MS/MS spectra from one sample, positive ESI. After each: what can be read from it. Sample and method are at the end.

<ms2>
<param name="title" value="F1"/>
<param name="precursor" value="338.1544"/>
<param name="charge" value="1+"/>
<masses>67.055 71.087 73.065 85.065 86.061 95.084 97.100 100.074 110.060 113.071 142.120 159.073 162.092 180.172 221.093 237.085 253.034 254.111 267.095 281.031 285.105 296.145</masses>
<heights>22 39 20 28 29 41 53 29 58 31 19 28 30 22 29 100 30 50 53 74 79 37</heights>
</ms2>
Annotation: Mass differences fit C2H2O to 296.145. By mass alone: 113.071 C5H9N2O+, 97.100 C7H13+, 86.061 C4H8NO+, 71.087 C5H11+, 67.055 C5H7+.

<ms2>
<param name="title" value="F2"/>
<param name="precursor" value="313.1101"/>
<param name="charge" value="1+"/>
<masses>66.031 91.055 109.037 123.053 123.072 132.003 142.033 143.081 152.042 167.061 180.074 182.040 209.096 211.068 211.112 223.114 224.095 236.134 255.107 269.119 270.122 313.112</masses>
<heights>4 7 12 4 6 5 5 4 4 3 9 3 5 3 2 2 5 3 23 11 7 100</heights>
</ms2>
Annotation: By mass alone: 91.055 C7H7+.

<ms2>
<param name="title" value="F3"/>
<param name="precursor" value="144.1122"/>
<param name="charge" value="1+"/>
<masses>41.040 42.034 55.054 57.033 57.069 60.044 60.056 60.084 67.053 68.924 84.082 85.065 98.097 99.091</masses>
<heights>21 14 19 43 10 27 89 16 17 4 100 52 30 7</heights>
<label>"C3H5+" "C2H4N+" "C4H7+ (C2H7N3O lost)" "C3H5O+ (C3H9N3 lost)" "C4H9+ (C2H5N3O lost)" "C2H6NO+ (C4H8N2 lost)" "" "" "C5H7+ (CH7N3O lost)" "" "C5H10N+ (CH4N2O lost)" "C5H9O+ (CH5N3 lost)" "" "C5H11N2+ (CH3NO lost)"</label>
</ms2>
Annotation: Best ion formula, uncertain: C6H14N3O+.

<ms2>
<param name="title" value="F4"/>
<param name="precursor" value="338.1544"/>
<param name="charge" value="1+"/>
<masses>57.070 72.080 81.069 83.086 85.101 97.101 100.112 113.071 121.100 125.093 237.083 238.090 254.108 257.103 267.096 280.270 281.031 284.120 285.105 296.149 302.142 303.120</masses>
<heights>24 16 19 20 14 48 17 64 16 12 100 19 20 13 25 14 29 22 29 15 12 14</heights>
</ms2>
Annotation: Mass differences fit H2O + NH3 to 303.120. By mass alone: 113.071 C5H9N2O+, 100.112 C6H14N+, 97.101 C7H13+, 85.101 C6H13+, 83.086 C6H11+, 72.080 C4H10N+, 57.070 C4H9+.

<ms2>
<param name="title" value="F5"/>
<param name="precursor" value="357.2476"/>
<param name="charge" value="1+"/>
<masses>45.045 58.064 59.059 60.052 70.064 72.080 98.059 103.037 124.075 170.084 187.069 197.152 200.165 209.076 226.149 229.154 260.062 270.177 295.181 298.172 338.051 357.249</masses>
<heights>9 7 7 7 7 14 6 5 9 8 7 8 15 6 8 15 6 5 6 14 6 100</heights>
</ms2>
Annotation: By mass alone: 103.037 C4H7O3+, 72.080 C4H10N+, 70.064 C4H8N+, 59.059 C2H7N2+, 58.064 C3H8N+.

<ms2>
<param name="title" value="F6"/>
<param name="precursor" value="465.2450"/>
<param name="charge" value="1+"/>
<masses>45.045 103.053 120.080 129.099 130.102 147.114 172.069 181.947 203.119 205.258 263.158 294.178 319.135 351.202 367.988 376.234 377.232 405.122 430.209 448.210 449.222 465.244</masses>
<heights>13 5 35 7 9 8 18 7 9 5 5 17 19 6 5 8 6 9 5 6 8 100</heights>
<label>"" "C8H7+" "C8H10N+" "" "" "C6H15N2O2+" "" "" "C12H15N2O+" "" "C11H23N2O5+" "" "C10H19N6O6+" "C17H27N4O4+" "" "C19H30N5O3+ (C2H3NO3 lost)" "C18H29N6O3+ (C3H4O3 lost)" "" "C21H28N5O5+ (H2O + NH3 lost)" "" "" "C21H33N6O6+ (precursor)"</label>
</ms2>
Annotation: Likely formula C21H32N6O6 ([M+H]+, ion C21H33N6O6+). Class: Polypeptides. This scan alone may not settle the call.
Chance of each structure for C21H32N6O6 [M+H]+: NCCCCC(NC(=O)C(Cc1ccccc1)NC(=O)CNC(=O)C(N)CC(N)=O)C(=O)O (in silico) (0.19); none of these (0.81)

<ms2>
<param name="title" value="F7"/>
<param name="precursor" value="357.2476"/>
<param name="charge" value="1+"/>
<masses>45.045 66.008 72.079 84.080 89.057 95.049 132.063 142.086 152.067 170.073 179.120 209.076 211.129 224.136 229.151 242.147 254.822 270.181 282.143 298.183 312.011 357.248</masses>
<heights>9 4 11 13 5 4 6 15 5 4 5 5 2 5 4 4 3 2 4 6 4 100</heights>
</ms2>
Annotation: By mass alone: 84.080 C5H10N+, 72.079 C4H10N+.

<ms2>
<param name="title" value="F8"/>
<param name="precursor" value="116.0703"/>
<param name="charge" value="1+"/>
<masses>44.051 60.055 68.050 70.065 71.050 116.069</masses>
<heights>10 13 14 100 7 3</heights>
<label>"C2H6N+ (C3H4O2 lost)" "" "C4H6N+ (CH4O2 lost)" "C4H8N+ (CH2O2 lost)" "C4H7O+ (CH3NO lost)" ""</label>
</ms2>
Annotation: Tentatively Proline, O=C(O)C1CCCN1 (C5H9NO2, [M+H]+).
Chance of each structure for C5H9NO2 [M+H]+: Proline, O=C(O)C1CCCN1 (0.53); none of these (0.47)

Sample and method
Source: Homo sapiens
Acquired on: 6545 Q-TOF LC/MS
Study: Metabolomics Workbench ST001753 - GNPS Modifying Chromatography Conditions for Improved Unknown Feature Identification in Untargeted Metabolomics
